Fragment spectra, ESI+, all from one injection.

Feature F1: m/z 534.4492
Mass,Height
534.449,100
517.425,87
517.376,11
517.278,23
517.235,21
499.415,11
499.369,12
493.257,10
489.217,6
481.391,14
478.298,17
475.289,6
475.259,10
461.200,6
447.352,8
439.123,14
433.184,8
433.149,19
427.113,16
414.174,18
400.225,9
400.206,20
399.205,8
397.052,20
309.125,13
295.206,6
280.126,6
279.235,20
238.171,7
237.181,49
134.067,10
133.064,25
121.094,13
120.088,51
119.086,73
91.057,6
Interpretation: Neutral losses: NH3 to 517.425. No confident formula. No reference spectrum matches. Retention 2.7 min.

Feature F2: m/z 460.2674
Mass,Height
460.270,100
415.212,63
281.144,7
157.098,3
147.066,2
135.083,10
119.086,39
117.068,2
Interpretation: Ion formula probably C26H38NO6+. Retention 2.8 min.
Annotated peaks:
  119.086: C9H11+
  415.212: C24H31O6+ (loss of C2H7N)
  460.270: precursor

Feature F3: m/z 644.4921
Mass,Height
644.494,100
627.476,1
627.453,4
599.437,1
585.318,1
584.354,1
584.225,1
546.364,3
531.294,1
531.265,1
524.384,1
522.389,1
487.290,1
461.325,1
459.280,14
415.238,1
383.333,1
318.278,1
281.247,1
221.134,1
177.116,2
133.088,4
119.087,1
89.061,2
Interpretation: Ion formula probably C32H70NO11+. Retention 2.9 min.
Annotated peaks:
  281.247: C18H33O2+
  459.280: C20H43O11+
  599.437: C30H63O11+ (loss of C2H7N)
  644.494: precursor

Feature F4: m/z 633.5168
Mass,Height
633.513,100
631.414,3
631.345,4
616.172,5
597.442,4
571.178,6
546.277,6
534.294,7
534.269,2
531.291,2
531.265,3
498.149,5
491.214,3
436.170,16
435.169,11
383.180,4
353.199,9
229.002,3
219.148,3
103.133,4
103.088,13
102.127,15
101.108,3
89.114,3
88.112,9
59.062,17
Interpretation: Fragments with one fitting formula: 102.127 C6H16N+, 101.108 C5H13N2+, 88.112 C5H14N+. No confident formula. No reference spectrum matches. Retention 3.0 min.

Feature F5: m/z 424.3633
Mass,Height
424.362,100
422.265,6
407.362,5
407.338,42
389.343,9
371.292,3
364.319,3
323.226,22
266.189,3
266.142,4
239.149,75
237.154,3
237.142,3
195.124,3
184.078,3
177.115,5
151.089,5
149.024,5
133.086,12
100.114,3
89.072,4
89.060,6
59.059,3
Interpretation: Ion formula probably C22H50NO6+. This spectrum alone may not be enough to confirm it. Retention 3.0 min.
Structure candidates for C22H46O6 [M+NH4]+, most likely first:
  39% Laureth-5, CCCCCCCCCCCCOCCOCCOCCOCCOCCO
  61% not listed
Annotated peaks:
  239.149: C10H23O6+
  407.338: C22H47O6+ (loss of NH3)
  424.362: precursor

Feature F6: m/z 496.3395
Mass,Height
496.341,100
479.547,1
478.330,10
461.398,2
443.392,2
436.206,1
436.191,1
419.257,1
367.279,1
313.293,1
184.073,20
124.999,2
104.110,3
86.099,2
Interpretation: Ion formula probably C24H51NO7P+. Likely class: Glycerophospholipids. Another ion of the same compound would help confirm this. Retention 3.2 min.
Annotated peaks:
  124.999: C2H6O4P+
  184.073: C5H15NO4P+
  419.257: C21H40O6P+ (loss of C3H11NO)
  478.330: C24H49NO6P+ (loss of H2O)
  496.341: precursor

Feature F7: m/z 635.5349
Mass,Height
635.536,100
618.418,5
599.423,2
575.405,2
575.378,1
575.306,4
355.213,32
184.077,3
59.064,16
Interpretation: Ion formula probably C38H71N2O5+. Another ion of the same compound would help confirm this. Retention 3.4 min.

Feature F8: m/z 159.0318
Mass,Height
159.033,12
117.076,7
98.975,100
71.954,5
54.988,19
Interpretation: Reads as inorganic or metal-containing ion. Retention 3.4 min.

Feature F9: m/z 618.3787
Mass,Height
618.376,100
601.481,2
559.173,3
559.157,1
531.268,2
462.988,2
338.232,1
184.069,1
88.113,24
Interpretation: Fragments with one fitting formula: 88.113 C5H14N+. Ranked ion formulas (unconfirmed): C38H52NO6+ (45% of fragment height). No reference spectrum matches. Retention 3.5 min.

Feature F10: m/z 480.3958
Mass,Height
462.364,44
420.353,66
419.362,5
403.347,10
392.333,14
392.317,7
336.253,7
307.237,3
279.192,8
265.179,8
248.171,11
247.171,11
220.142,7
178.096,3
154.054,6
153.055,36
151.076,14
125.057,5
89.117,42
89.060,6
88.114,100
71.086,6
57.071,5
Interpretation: Fragments with one fitting formula: 153.055 C8H9O3+, 151.076 C9H11O2+, 89.060 C4H9O2+, 71.086 C5H11+. No confident formula. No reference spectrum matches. Retention 4.1 min.

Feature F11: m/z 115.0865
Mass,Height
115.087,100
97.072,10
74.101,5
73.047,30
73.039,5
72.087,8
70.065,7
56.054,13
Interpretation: Ion formula probably C5H11N2O+. Retention 4.4 min.

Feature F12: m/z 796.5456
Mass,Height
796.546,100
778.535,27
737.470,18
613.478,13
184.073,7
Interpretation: A weak lead: PC 34:2;O, C42H80NO9P, [M+Na]+. Another ion of the same compound would help confirm this. Retention 4.5 min.
Annotated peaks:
  737.470: C39H71NaO9P+ (loss of C3H9N)
  778.535: C42H78NNaO8P+ (loss of H2O)
  796.546: precursor

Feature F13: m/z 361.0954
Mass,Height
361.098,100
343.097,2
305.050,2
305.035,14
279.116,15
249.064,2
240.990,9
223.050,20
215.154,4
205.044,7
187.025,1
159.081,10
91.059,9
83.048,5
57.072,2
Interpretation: Ion formula probably C15H23O6P2+. Possibly formed in the source. Retention 4.6 min.

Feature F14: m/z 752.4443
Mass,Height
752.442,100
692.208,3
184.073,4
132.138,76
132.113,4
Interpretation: Fragments with one fitting formula: 132.138 C7H18NO+. Ranked ion formulas (unconfirmed): C40H63N3NaO9+ (70% of fragment height). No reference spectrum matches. Retention 5.0 min.

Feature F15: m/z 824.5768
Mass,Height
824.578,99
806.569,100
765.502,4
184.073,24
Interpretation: Ion formula probably C46H83NO9P+. Retention 5.0 min.
Annotated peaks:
  184.073: C5H15NO4P+
  806.569: C46H81NO8P+ (loss of H2O)
  824.578: precursor

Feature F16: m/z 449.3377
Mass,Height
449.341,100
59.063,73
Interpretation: Ion formula probably C29H46NaO2+. Another ion of the same compound would help confirm this. Retention 5.0 min.

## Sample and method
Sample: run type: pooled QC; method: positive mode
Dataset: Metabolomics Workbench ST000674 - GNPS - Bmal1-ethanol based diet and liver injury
